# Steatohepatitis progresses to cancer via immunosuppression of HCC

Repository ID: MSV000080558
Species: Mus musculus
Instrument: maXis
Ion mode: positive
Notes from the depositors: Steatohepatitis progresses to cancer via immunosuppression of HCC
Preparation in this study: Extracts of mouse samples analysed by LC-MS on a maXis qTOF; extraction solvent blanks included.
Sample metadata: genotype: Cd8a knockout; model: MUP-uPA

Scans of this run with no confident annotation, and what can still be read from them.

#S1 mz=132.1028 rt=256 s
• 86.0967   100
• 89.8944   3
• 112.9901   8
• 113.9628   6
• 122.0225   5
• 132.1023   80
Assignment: Tentatively Leucine, CC(C)CC(N)C(=O)O or a related isomer (C6H13NO2, [M+H]+). Likely class: Carboxylic acids and derivatives. Confidence 0.60.
Possible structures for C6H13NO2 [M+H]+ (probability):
  Leucine, CC(C)CC(N)C(=O)O (0.60)
  Isoleucine, CCC(C)C(N)C(=O)O (0.06)
  something else (0.34)

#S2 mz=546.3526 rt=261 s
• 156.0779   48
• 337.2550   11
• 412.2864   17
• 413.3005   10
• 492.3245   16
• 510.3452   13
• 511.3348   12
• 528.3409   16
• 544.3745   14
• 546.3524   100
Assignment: Ion formula probably C30H48N3O6+. A better scan would help confirm this. Confidence 0.79.

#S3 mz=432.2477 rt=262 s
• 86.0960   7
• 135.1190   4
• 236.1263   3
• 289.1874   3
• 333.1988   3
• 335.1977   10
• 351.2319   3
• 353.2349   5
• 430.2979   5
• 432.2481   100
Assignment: Likely formula C21H35N3O5 ([M+Na]+, ion C21H35N3NaO5+). This ion alone may not settle the call. Confidence 0.83.

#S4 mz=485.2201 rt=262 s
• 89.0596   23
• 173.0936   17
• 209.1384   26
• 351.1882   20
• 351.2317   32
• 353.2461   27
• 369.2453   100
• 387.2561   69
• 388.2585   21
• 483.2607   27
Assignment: Ion formula probably C24H37O8S+. A better scan would help confirm this. Confidence 0.79.

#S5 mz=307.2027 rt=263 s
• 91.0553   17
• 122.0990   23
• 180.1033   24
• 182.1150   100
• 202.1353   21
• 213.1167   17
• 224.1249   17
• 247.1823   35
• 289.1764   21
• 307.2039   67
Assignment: Ion formula probably C17H27N2O3+. A better scan would help confirm this.

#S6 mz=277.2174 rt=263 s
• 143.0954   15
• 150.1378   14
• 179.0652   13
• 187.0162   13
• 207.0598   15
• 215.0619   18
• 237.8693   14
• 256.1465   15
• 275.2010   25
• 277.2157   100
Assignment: Ion formula probably C18H29O2+. Some main peaks are unassigned, so the spectrum may be mixed.

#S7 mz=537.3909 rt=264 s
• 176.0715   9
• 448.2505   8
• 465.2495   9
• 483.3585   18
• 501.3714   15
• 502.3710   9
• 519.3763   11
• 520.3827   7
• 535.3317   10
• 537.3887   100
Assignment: Ion formula probably C30H53N2O6+.

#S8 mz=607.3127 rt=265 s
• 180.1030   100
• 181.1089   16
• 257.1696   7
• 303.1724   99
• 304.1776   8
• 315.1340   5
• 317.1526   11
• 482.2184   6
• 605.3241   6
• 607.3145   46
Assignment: Likely formula C33H42N4O7 ([M+H]+, ion C33H43N4O7+). Likely class: Tetrapyrroles and derivatives. Confidence 0.73.

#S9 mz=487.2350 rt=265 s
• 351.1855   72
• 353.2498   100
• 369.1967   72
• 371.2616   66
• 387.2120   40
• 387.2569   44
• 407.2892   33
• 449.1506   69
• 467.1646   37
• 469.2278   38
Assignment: Ion formula probably C24H39O8S+. A better scan would help confirm this. Confidence 0.72.

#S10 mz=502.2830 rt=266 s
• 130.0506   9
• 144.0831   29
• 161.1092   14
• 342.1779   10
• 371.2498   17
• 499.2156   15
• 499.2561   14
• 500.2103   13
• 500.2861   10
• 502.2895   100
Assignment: Ion formula probably C26H40N5O3S+. A better scan would help confirm this. Confidence 0.69.

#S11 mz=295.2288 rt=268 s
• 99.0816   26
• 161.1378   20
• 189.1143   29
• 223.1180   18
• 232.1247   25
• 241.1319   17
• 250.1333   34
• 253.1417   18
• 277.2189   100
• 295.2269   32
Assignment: Likely formula C18H30O3 ([M+H]+, ion C18H31O3+). Some main peaks are unassigned, so the spectrum may be mixed.

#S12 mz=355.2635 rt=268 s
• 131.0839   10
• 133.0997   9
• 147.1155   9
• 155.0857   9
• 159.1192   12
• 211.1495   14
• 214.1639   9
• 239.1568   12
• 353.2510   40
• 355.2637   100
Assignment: Composition C24H35O2+; not identified further. A better scan would help confirm this.

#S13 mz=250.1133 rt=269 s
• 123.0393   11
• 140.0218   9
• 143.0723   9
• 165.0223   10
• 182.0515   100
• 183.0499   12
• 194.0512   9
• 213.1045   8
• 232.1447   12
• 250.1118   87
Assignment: [M+H]+ of C11H15N5S; best candidate, uncertain: N-(3-methylbut-2-enyl)-2-methylsulfanyl-7H-purin-6-amine, CSc1nc(NCC=C(C)C)c2[nH]cnc2n1. A better scan would help confirm this. Confidence 0.54.
Possible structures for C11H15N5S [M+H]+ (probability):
  N-(3-methylbut-2-enyl)-2-methylsulfanyl-7H-purin-6-amine, CSc1nc(NCC=C(C)C)c2[nH]cnc2n1 (0.54)
  something else (0.46)

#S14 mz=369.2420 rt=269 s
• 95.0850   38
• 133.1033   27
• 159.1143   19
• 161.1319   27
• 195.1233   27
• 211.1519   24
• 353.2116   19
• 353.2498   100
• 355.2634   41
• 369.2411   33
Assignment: Ion formula probably C24H33O3+.

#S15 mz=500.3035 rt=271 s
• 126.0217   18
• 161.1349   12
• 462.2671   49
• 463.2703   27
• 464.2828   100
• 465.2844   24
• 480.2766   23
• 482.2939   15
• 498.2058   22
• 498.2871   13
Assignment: Ion formula probably C26H46NO6S+.

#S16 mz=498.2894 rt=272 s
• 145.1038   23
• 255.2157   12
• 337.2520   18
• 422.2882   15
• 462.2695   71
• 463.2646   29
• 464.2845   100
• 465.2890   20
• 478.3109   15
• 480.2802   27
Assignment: Ion formula probably C26H44NO6S+.

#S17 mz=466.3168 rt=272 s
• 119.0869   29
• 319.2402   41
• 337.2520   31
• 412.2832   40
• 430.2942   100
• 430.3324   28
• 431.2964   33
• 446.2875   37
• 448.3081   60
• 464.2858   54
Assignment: Ion formula probably C26H44NO6+. Likely class: Steroids and steroid derivatives. Confidence 0.61.

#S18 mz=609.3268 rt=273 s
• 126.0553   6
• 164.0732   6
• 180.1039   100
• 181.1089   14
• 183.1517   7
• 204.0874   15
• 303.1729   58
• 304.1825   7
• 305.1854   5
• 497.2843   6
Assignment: Likely formula C33H44N4O7 ([M+H]+, ion C33H45N4O7+). Likely class: Tetrapyrroles and derivatives. A better scan would help confirm this. Confidence 0.81.
Possible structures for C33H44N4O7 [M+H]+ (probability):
  CCC1=C(C)C(Cc2[nH]c(Cc3[nH]c(CC4NC(=O)C(C)=C4CCO)c(C)c3CCC(=O)O)c(CCC(=O)O)c2C)NC1=O (0.25)
  CC=C1C(=O)NC(Cc2[nH]c(Cc3[nH]c(=CC4NC(=O)C(C)C4CC)c(=CO)c3CCC(=O)O)c(CCC(=O)O)c2C)C1C (0.03)
  CCC1C(=O)NC(Cc2[nH]c(Cc3[nH]c(C=C4NC(=O)C(C)C4CC)c(C)c3CCC(=O)O)c(CCC(=O)O)c2C)C1=CO (0.03)
  something else (0.69)

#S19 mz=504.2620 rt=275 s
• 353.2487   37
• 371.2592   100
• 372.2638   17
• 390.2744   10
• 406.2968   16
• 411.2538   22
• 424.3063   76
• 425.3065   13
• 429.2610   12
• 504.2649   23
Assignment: Ion formula probably C24H42NO8S+. A better scan would help confirm this. Confidence 0.78.

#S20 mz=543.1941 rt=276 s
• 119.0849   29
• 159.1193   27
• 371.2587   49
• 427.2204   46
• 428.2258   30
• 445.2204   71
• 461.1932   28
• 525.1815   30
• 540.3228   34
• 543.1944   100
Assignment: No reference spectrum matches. Formula: undetermined. Losses from the precursor: H2O to 525.1815, H3PO4 to 445.2204.

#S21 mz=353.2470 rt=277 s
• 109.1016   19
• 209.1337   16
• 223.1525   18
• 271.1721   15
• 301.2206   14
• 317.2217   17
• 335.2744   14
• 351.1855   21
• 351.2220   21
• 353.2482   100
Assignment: Ion formula probably C24H33O2+. A better scan would help confirm this.

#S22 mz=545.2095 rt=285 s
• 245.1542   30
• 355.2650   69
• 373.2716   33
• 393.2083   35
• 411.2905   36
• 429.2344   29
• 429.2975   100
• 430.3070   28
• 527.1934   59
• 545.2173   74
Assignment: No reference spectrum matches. Formula: undetermined.

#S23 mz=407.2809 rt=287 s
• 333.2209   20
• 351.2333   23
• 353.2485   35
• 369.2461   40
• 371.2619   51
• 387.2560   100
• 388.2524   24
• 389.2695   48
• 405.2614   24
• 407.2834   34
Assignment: Composition C24H39O5+; not identified further.

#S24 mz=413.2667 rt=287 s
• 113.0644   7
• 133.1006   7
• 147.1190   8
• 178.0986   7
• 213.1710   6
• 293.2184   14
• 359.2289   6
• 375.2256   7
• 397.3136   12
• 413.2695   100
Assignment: Ion formula probably C24H38NaO4+. A better scan would help confirm this.

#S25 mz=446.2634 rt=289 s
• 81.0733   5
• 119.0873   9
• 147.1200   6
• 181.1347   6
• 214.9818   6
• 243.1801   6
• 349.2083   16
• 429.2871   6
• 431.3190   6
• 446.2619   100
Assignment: Ion formula probably C22H37N3NaO5+. This ion alone may not settle the call. Confidence 0.73.

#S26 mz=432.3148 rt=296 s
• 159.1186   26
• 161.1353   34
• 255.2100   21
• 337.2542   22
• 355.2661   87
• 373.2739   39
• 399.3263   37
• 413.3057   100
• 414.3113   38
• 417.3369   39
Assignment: Ion formula probably C26H42NO4+.

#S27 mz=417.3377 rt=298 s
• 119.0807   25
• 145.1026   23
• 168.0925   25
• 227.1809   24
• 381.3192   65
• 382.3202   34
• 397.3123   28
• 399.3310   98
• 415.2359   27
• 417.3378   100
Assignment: Composition C27H45O3+; not identified further.

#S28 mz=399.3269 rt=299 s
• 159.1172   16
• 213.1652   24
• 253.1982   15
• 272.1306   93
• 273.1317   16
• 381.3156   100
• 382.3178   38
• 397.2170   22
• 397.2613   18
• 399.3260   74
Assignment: Ion formula probably C27H43O2+.

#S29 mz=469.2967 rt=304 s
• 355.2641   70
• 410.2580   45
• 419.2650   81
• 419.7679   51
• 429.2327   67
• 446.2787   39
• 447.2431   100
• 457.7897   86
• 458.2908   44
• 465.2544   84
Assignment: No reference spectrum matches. Formula: undetermined.

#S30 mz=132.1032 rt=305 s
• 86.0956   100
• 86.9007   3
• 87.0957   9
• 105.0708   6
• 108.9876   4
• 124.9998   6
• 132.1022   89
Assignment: Likely formula C6H13NO2 ([M+H]+, ion C6H14NO2+). Likely class: Carboxylic acids and derivatives. A better scan would help confirm this. Confidence 0.89.
Possible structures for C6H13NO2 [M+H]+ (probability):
  Leucine, CC(C)CC(N)C(=O)O (0.27)
  something else (0.73)

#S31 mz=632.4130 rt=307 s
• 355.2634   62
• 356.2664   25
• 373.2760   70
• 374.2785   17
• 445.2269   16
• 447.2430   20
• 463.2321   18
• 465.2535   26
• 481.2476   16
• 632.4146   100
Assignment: Ion formula probably C36H58NO8+. A better scan would help confirm this. Confidence 0.52.

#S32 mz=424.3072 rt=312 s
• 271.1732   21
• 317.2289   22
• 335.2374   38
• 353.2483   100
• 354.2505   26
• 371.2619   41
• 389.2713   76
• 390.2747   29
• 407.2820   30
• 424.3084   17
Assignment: Likely 3-alpha-7-beta-12-keto, CC(CCC(=O)O)C1CCC2C3C(O)CC4CC(O)CCC4(C)C3CC(=O)C12C or a close isomer (C24H38O5, [M+NH4]+). Likely class: Steroids and steroid derivatives. Confidence 0.87.
Possible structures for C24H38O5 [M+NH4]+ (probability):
  3-alpha-7-beta-12-keto, CC(CCC(=O)O)C1CCC2C3C(O)CC4CC(O)CCC4(C)C3CC(=O)C12C (0.48)
  3alpha,12beta-Dihydroxy-11-oxo-5beta-cholan-24-oic Acid, CC(CCC(=O)O)C1CCC2C3CCC4CC(O)CCC4(C)C3C(=O)C(O)C12C (0.03)
  something else (0.49)

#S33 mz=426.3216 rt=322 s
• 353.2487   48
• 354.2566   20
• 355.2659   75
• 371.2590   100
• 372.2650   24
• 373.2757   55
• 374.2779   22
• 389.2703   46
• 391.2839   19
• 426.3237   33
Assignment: Composition C24H44NO5+; not identified further.

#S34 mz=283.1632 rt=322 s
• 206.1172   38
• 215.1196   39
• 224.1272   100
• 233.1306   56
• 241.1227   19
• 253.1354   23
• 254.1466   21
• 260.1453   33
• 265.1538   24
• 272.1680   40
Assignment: Ion formula probably C12H24N2NaO4+. A better scan would help confirm this.
